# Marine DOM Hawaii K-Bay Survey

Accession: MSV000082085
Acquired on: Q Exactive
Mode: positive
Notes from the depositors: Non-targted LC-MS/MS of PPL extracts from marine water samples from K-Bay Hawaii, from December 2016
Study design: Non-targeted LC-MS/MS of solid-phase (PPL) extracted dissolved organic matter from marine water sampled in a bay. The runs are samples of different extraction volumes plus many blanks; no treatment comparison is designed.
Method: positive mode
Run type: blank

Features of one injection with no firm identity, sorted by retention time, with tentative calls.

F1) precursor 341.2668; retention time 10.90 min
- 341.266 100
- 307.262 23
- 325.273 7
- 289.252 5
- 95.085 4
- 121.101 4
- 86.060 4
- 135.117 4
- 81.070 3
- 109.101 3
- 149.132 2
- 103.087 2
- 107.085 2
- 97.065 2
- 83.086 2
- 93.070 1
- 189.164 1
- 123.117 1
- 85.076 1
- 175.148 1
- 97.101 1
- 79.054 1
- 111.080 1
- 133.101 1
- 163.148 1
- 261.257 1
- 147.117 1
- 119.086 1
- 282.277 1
Fragments with one fitting formula: 149.132 C11H17+, 135.117 C10H15+, 123.117 C9H15+, 121.101 C9H13+, 109.101 C8H13+, 107.085 C8H11+, 103.087 C4H11N2O+, 97.065 C6H9O+, 95.085 C7H11+, 93.070 C7H9+, 86.060 C4H8NO+, 85.076 C4H9N2+, 83.086 C6H11+, 81.070 C6H9+.

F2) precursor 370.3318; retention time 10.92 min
- 191.143 100 "C13H19O+"
- 335.294 65 "C22H39O2+"
- 109.101 41 "C8H13+"
- 95.086 38 "C7H11+"
- 81.070 38 "C6H9+"
- 336.297 31
- 121.101 30 "C9H13+"
- 83.086 25 "C6H11+"
- 321.278 25 "C21H37O2+"
- 135.081 20 "C9H11O+"
- 135.117 20 "C10H15+"
- 97.101 20 "C7H13+"
- 163.148 20 "C12H19+"
- 123.117 20 "C9H15+"
- 192.146 17
- 237.091 16
- 317.284 16 "C22H37O+"
- 107.086 16 "C8H11+"
- 91.058 16
- 149.132 15 "C11H17+"
- 149.096 14 "C10H13O+"
- 329.245 12
- 285.009 9
- 90.977 8
- 137.132 8 "C10H17+"
- 97.065 8 "C6H9O+"
- 93.070 7 "C7H9+"
- 184.890 7
- 325.328 7
- 85.065 7 "C5H9O+"
- 111.117 7 "C8H15+"
- 355.068 7
- 334.280 5
- 151.148 5 "C11H19+"
- 123.081 5 "C8H11O+"
- 80.948 5
Ion formula probably C22H44NO3+.

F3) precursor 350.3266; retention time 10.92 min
- 151.097 100 "C6H15O4+"
- 89.060 92
- 85.101 39 "C6H13+"
- 133.086 25
- 333.304 12
- 235.167 11
- 152.100 7
- 107.070 6 "C4H11O3+"
- 334.303 5
- 90.063 5
- 95.086 5 "C7H11+"
- 109.101 4 "C8H13+"
- 153.053 4
- 86.105 3
- 99.117 3
- 81.070 3
- 83.086 3
- 113.133 3
- 97.101 2
- 121.101 2
- 135.117 2
- 107.085 2
- 137.132 2
- 123.117 2
- 129.988 2
- 304.261 2
- 127.148 2
- 134.089 1
[M+NH4]+ of C19H40O4; a weak lead is 2-[2-(2-tridecoxyethoxy)ethoxy]ethanol, CCCCCCCCCCCCCOCCOCCOCCO or something close to it. Class: Organooxygen compounds.
Ranked candidates for C19H40O4 [M+NH4]+: 2-[2-(2-tridecoxyethoxy)ethoxy]ethanol, CCCCCCCCCCCCCOCCOCCOCCO: 0.55; 2-[2-[2-(11-methyldodecoxy)ethoxy]ethoxy]ethanol, CC(C)CCCCCCCCCCOCCOCCOCCO: 0.07; other: 0.38

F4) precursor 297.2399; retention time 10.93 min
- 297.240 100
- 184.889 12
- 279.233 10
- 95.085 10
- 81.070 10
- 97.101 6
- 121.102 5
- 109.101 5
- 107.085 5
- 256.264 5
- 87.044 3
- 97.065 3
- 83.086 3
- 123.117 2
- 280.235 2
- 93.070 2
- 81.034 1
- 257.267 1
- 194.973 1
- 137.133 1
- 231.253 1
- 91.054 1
Fragments with one fitting formula: 97.101 C7H13+, 97.065 C6H9O+, 95.085 C7H11+, 93.070 C7H9+, 91.054 C7H7+, 87.044 C4H7O2+, 83.086 C6H11+, 81.070 C6H9+, 81.034 C5H5O+.

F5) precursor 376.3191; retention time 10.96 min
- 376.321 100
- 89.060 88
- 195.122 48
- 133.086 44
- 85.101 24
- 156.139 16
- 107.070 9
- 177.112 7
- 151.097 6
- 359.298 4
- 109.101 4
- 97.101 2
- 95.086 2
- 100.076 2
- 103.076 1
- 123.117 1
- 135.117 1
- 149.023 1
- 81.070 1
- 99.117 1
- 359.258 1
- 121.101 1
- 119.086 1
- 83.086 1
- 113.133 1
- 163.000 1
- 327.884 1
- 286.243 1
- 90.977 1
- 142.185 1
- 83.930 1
Fragments with one fitting formula: 156.139 C9H18NO+, 151.097 C6H15O4+, 133.086 C6H13O3+, 107.070 C4H11O3+, 89.060 C4H9O2+, 85.101 C6H13+.

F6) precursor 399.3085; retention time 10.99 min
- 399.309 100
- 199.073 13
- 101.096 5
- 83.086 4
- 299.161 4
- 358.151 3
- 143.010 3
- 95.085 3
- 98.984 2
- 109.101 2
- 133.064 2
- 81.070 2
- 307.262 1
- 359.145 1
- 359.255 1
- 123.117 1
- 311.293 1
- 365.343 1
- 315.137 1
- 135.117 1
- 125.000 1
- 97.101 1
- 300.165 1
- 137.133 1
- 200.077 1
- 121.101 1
Composition C21H44NaO5+; not identified further. This ion alone may not settle the call.

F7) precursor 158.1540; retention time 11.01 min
- 158.154 100 "precursor"
- 102.091 40 "C5H12NO+"
- 90.977 29
- 103.095 2
- 100.076 2
- 99.080 1
- 135.982 1
- 116.107 1
- 114.066 1
Likely formula C9H19NO ([M+H]+, ion C9H20NO+).
Ranked candidates for C9H19NO [M+H]+: N,N-dibutylformamide, CCCCN(C=O)CCCC: 0.06; N-(2-methylpropyl)pentanamide, CCCCC(=O)NCC(C)C: 0.06; 3-methyl-N-(2-methylpropyl)butanamide, CC(C)CNC(=O)CC(C)C: 0.04; other: 0.84

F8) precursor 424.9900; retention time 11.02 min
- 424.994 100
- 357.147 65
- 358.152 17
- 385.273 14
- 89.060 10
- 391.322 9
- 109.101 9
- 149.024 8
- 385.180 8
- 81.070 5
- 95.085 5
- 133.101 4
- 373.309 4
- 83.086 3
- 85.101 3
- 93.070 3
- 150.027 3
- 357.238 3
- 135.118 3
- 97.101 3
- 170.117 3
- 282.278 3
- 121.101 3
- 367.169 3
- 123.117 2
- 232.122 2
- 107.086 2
Fragments with one fitting formula: 133.101 C10H13+, 109.101 C8H13+, 95.085 C7H11+, 89.060 C4H9O2+, 85.101 C6H13+, 83.086 C6H11+, 81.070 C6H9+.

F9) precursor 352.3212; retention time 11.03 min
- 335.294 100 "C22H39O2+"
- 95.086 86 "C7H11+"
- 81.070 74 "C6H9+"
- 109.101 49 "C8H13+"
- 336.297 32
- 123.117 30 "C9H15+"
- 83.086 25 "C6H11+"
- 352.322 21 "precursor"
- 97.101 18 "C7H13+"
- 317.284 16 "C22H37O+"
- 121.101 16 "C9H13+"
- 135.117 13 "C10H15+"
- 137.132 13 "C10H17+"
- 107.085 13 "C8H11+"
- 93.070 10 "C7H9+"
- 149.132 9 "C11H17+"
- 96.089 8
- 307.299 8 "C21H39O+"
- 161.132 7 "C12H17+"
- 173.133 7 "C13H17+"
- 79.054 7 "C6H7+"
- 153.127 7 "C10H17O+"
- 187.148 6 "C14H19+"
- 151.148 6 "C11H19+"
- 119.086 6 "C9H11+"
- 82.073 6
- 299.272 6
- 111.117 6 "C8H15+"
- 318.287 5
- 141.127 5 "C9H17O+"
- 163.148 5 "C12H19+"
- 147.117 5 "C11H15+"
- 223.169 5 "C14H23O2+"
- 131.086 5 "C10H11+"
- 133.101 5 "C10H13+"
- 165.164 5 "C12H21+"
A weak lead: FA 22:3, C22H38O2, [M+NH4]+.

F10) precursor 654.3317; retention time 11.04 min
- 581.243 100 "C29H43O8P2+"
- 637.305 73 "C33H51O8P2+"
- 525.180 45 "C25H35O8P2+"
- 582.246 38
- 638.309 38
- 337.023 35 "C11H15O8P2+"
- 393.086 19 "C15H23O8P2+"
- 526.183 16
- 469.117 12 "C21H27O8P2+"
- 147.117 10 "C11H15+"
- 83.049 8 "C5H7O+"
- 239.046 7 "C11H12O4P+"
- 394.091 4
- 338.027 4
- 89.060 4
- 470.122 3
- 413.056 2
- 87.044 2
- 227.047 2
- 295.108 2
- 148.120 2
- 101.060 2
- 91.054 2
- 587.553 1
[M+NH4]+ of C33H50O8P2; best candidate, uncertain: CC(C)(C)c1ccc(OP2(=O)OCC3(CO2)COP(=O)(Oc2ccc(C(C)(C)C)cc2C(C)(C)C)OC3)c(C(C)(C)C)c1. This scan alone may not settle the call.
Ranked candidates for C33H50O8P2 [M+NH4]+: CC(C)(C)c1ccc(OP2(=O)OCC3(CO2)COP(=O)(Oc2ccc(C(C)(C)C)cc2C(C)(C)C)OC3)c(C(C)(C)C)c1: 0.60; other: 0.40

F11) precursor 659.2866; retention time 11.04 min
- 659.287 100 "precursor"
- 89.060 67
- 133.086 38
- 85.101 15 "C6H13+"
- 117.091 14 "C6H13O2+"
- 134.089 11
- 87.044 10 "C4H7O2+"
- 177.112 9
- 101.060 9 "C5H9O2+"
- 131.071 9 "C6H11O3+"
- 90.063 5
- 135.080 3 "C9H11O+"
- 447.349 3 "C28H47O4+"
- 87.120 3
- 179.869 3
- 303.228 3
- 175.133 3
- 357.696 3
- 617.562 3
- 292.874 3
- 288.757 2
- 109.101 2
[M+Na]+ of C33H50O8P2; best candidate, uncertain: CC(C)(C)c1ccc(OP2(=O)OCC3(CO2)COP(=O)(Oc2ccc(C(C)(C)C)cc2C(C)(C)C)OC3)c(C(C)(C)C)c1. This ion alone may not settle the call.

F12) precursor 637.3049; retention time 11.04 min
- 581.243 100 "C29H43O8P2+"
- 525.178 58 "C25H35O8P2+"
- 337.023 54 "C11H15O8P2+"
- 310.310 45
- 582.247 35
- 89.060 31
- 87.044 31 "C4H7O2+"
- 393.087 25 "C15H23O8P2+"
- 83.050 18 "C5H7O+"
- 147.117 18 "C11H15+"
- 526.183 12
- 593.598 10
- 637.302 10 "precursor"
- 117.091 10 "C6H13O2+"
- 309.326 9
- 133.086 8
- 115.075 8 "C6H11O2+"
- 469.116 7 "C21H27O8P2+"
- 283.264 7 "C18H35O2+"
- 81.070 7 "C6H9+"
- 597.042 6
- 222.063 6
- 276.739 6
- 338.030 6
- 239.047 5 "C11H12O4P+"
- 544.344 5
- 101.060 5 "C5H9O2+"
- 372.868 5
- 84.963 4
Ion formula probably C33H51O8P2+. This ion alone may not settle the call.

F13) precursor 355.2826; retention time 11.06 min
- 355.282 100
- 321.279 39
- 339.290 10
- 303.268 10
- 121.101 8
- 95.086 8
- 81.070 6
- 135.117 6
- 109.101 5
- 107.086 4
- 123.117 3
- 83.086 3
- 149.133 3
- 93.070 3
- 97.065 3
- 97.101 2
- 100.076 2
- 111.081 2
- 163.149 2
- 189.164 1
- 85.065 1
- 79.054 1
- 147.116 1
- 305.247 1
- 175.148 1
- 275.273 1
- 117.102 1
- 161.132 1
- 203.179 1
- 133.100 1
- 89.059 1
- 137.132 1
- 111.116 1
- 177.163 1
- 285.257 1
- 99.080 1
Ion formula probably C19H40NaO4+. This ion alone may not settle the call.

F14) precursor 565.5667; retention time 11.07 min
- 282.278 100 "C18H36NO+"
- 310.309 98 "C20H40NO+"
- 281.295 31 "C18H37N2+"
- 309.326 27 "C20H41N2+"
- 311.313 25
- 283.282 23
- 299.305 21 "C18H39N2O+"
- 327.337 19 "C20H43N2O+"
- 565.567 10 "precursor"
- 300.309 6
- 226.952 5
- 328.341 5
- 158.965 3
- 90.977 3
- 87.044 2
- 89.060 1
- 95.086 1
- 547.553 1
Likely N-[2-(hexadecanoylamino)ethyl]octadecanamide, CCCCCCCCCCCCCCCCCC(=O)NCCNC(=O)CCCCCCCCCCCCCCC or a close isomer (C36H72N2O2, [M+H]+). Class: Fatty Acyls.
Ranked candidates for C36H72N2O2 [M+H]+: N-[2-(hexadecanoylamino)ethyl]octadecanamide, CCCCCCCCCCCCCCCCCC(=O)NCCNC(=O)CCCCCCCCCCCCCCC: 0.73; other: 0.27

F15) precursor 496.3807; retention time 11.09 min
- 89.060 100 "C4H9O2+"
- 133.086 59 "C6H13O3+"
- 283.175 22 "C12H27O7+"
- 85.101 21 "C6H13+"
- 177.112 16 "C8H17O4+"
- 451.364 15 "C24H51O7+"
- 239.149 15 "C10H23O6+"
- 257.248 7 "C16H33O2+"
- 452.368 6
- 447.347 6
- 195.122 5 "C8H19O5+"
- 87.044 4 "C4H7O2+"
- 90.063 4
- 97.101 4 "C7H13+"
- 496.384 4 "precursor"
- 134.089 4
- 83.086 4
- 284.178 4
- 99.117 3
- 117.091 3
- 301.273 3
- 205.107 3
- 240.152 3
- 107.070 2
- 101.060 2
- 417.298 2
- 101.071 2
- 258.251 2
- 371.163 2
- 113.132 1
- 95.085 1
- 221.141 1
- 111.117 1
- 115.075 1
- 178.115 1
- 117.055 1
Likely formula C25H50O8 ([M+NH4]+, ion C25H54NO8+). Class: Carboxylic acids and derivatives.
Ranked candidates for C25H50O8 [M+NH4]+: CCCCCCCCCCCCOCCOCCOCCOCCOCCOCCOC=O (in silico): 0.16; other: 0.84

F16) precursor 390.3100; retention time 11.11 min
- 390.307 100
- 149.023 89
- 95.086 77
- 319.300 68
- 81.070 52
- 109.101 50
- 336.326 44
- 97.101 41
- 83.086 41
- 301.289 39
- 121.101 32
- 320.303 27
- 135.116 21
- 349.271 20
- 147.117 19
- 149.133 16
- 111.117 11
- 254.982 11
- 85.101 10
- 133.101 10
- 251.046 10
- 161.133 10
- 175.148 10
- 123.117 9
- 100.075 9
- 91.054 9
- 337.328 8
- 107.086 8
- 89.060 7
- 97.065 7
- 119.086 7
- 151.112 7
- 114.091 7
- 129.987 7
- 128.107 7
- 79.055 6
Fragments with one fitting formula: 161.133 C12H17+, 151.112 C10H15O+, 149.133 C11H17+, 147.117 C11H15+, 135.116 C10H15+, 133.101 C10H13+, 128.107 C7H14NO+, 123.117 C9H15+, 121.101 C9H13+, 119.086 C9H11+, 111.117 C8H15+, 109.101 C8H13+, 107.086 C8H11+, 97.101 C7H13+, 95.086 C7H11+, 91.054 C7H7+, 89.060 C4H9O2+, 85.101 C6H13+, 83.086 C6H11+, 81.070 C6H9+, 79.055 C6H7+.
